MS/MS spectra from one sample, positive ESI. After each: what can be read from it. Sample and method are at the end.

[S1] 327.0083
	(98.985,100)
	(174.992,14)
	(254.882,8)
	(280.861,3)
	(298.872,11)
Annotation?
Best ion formula, uncertain: C9H19Cl3O4P+. Observed at 16.2 min.

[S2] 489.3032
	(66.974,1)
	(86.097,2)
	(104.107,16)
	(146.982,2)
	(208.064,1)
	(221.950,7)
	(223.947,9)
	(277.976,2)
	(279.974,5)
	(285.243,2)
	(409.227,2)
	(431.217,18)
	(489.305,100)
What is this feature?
Fragments with one fitting formula: 104.107 C5H14NO+, 86.097 C5H12N+. Possible markers: 104.107 (choline). Observed at 16.2 min.

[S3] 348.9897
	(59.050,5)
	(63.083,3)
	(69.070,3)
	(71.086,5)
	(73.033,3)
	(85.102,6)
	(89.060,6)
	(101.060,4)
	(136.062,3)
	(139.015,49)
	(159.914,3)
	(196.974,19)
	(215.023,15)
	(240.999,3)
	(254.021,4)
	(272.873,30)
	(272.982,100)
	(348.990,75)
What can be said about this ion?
[M+Na]+ of C9H18Cl3O4P; probably Tris(1-chloro-2-propyl)phosphate, CC(CCl)OP(=O)(OC(C)CCl)OC(C)CCl or a near isomer. Likely class: Organic phosphoric acids and derivatives. Observed at 16.2 min.
Peak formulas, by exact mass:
- m/z 59.050 C3H7O+
- m/z 71.086 C5H11+
- m/z 85.102 C6H13+
- m/z 348.990 C9H18Cl3NaO4P+ (precursor)
Chance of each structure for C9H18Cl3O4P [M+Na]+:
- Tris(1-chloro-2-propyl)phosphate, CC(CCl)OP(=O)(OC(C)CCl)OC(C)CCl, p=0.47
- Tris(3-chloropropyl) phosphate, O=P(OCCCCl)(OCCCCl)OCCCCl, p=0.09
- Tris(2-chloropropyl) phosphate, CC(Cl)COP(=O)(OCC(C)Cl)OCC(C)Cl, p=0.06
- bis(1-chloropropan-2-yl) 2-chloropropyl phosphate, CC(Cl)COP(=O)(OC(C)CCl)OC(C)CCl, p=0.05
- not listed, p=0.33

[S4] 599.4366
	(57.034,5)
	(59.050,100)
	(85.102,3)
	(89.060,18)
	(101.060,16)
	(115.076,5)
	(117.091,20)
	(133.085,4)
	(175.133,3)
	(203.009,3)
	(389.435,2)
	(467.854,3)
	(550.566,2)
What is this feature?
Tentatively CC(O)COC(C)COC(C)COC(C)COC(C)COCC(C)OCC(C)OCC(C)OCC(C)OCC(C)O or a related isomer (C30H62O11, [M+H]+). Likely class: Organooxygen compounds. Observed at 16.2 min.
Peak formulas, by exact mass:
- m/z 57.034 C3H5O+
- m/z 59.050 C3H7O+
- m/z 89.060 C4H9O2+
- m/z 101.060 C5H9O2+
- m/z 115.076 C6H11O2+
- m/z 117.091 C6H13O2+
Chance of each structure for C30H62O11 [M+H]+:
- PPG (10), CC(O)COC(C)COC(C)COC(C)COC(C)COC(C)COC(C)COC(C)COC(C)COC(C)CO, p=0.30
- CC(O)COC(C)COC(C)COC(C)COC(C)COCC(C)OCC(C)OCC(C)OCC(C)OCC(C)O, p=0.13
- not listed, p=0.57

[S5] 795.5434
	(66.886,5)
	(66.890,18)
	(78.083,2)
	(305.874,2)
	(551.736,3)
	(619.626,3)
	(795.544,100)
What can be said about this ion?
Best ion formula, uncertain: C39H80NaO14+. Another ion of the same compound would help confirm this. Observed at 16.2 min.

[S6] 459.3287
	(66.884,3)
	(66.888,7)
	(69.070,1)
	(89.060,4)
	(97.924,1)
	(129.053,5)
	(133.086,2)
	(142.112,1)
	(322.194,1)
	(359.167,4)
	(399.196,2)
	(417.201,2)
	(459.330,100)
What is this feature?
Best ion formula, uncertain: C23H48NaO7+. This scan alone may not settle the call. Observed at 16.2 min.

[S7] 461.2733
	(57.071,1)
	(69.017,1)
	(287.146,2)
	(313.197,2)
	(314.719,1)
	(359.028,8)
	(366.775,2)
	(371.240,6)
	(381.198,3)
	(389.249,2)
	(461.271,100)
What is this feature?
Reads as siloxane background ion. This scan alone may not settle the call. Observed at 16.2 min.

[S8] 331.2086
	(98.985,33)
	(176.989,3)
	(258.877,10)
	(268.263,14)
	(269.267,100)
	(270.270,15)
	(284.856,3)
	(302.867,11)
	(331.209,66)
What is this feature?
Composition C15H32NaO6+; not identified further. Another ion of the same compound would help confirm this. Much of the strong signal is not assigned to this ion. Observed at 16.2 min.

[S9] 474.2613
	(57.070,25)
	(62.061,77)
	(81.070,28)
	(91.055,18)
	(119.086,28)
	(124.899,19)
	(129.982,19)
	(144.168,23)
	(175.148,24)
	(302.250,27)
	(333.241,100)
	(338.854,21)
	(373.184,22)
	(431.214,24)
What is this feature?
Best ion formula, uncertain: C23H41NO7P+. Observed at 16.2 min.

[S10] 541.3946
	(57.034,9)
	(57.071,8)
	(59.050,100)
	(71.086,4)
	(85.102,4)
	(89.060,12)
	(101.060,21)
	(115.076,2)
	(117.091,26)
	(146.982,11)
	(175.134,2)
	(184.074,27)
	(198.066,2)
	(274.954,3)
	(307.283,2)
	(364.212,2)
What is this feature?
[M+H]+ of C27H56O10; probably PPG (9), CC(O)COC(C)COC(C)COC(C)COC(C)COC(C)COC(C)COC(C)COC(C)CO or a near isomer. Likely class: Organooxygen compounds. Observed at 16.2 min.
Peak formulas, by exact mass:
- m/z 57.034 C3H5O+
- m/z 57.071 C4H9+
- m/z 59.050 C3H7O+
- m/z 85.102 C6H13+
- m/z 89.060 C4H9O2+
- m/z 101.060 C5H9O2+
- m/z 117.091 C6H13O2+
- m/z 184.074 C9H12O4+•
Chance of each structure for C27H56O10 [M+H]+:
- PPG (9), CC(O)COC(C)COC(C)COC(C)COC(C)COC(C)COC(C)COC(C)COC(C)CO, p=0.44
- not listed, p=0.56

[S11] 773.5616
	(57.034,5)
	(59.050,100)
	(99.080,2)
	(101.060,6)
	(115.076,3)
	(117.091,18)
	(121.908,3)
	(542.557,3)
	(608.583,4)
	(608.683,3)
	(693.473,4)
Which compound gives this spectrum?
[M+H]+ of C39H80O14, probably CC(O)COC(C)COC(C)COC(C)COC(C)COC(C)COC(C)COC(C)COC(C)COC(C)COC(C)COC(C)COC(C)CO. Likely class: Organooxygen compounds. Observed at 16.3 min.
Peak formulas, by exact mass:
- m/z 57.034 C3H5O+
- m/z 59.050 C3H7O+
- m/z 101.060 C5H9O2+
- m/z 117.091 C6H13O2+
Chance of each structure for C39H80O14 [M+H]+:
- CC(O)COC(C)COC(C)COC(C)COC(C)COC(C)COC(C)COC(C)COC(C)COC(C)COC(C)COC(C)COC(C)CO, p=0.77
- not listed, p=0.23

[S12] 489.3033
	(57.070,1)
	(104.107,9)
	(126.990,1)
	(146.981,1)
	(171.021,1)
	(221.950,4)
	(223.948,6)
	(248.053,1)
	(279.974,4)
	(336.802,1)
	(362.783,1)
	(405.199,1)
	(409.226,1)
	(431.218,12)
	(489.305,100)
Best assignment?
Composition C23H46NaO9+; not identified further. Another ion of the same compound would help confirm this. Observed at 16.3 min.

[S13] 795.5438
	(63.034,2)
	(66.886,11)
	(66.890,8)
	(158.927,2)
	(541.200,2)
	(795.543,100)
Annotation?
Best ion formula, uncertain: C39H80NaO14+. Another ion of the same compound would help confirm this. Observed at 16.3 min.

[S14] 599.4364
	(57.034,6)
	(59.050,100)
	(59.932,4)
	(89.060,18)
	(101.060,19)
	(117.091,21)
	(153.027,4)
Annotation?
Tentatively CC(O)COC(C)COC(C)COC(C)COC(C)COCC(C)OCC(C)OCC(C)OCC(C)OCC(C)O or a related isomer (C30H62O11, [M+H]+). Likely class: Organooxygen compounds. Observed at 16.3 min.
Peak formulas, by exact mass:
- m/z 57.034 C3H5O+
- m/z 59.050 C3H7O+
- m/z 89.060 C4H9O2+
- m/z 101.060 C5H9O2+
- m/z 117.091 C6H13O2+
Chance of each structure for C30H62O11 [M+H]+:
- PPG (10), CC(O)COC(C)COC(C)COC(C)COC(C)COC(C)COC(C)COC(C)COC(C)COC(C)CO, p=0.30
- CC(O)COC(C)COC(C)COC(C)COC(C)COCC(C)OCC(C)OCC(C)OCC(C)OCC(C)O, p=0.13
- not listed, p=0.57

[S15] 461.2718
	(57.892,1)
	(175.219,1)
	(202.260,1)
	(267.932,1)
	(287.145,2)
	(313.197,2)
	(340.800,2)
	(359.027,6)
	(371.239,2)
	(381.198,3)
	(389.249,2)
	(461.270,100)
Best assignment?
Reads as siloxane background ion. This scan alone may not settle the call. Observed at 16.3 min.

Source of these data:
Sample origin: Bathymodiolus puteoserpentis
Acquired on: Q Exactive
Preparation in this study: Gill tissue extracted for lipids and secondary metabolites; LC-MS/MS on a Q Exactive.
Sample metadata: material: gill tissue
Project: Bathymodiolus comp
MassIVE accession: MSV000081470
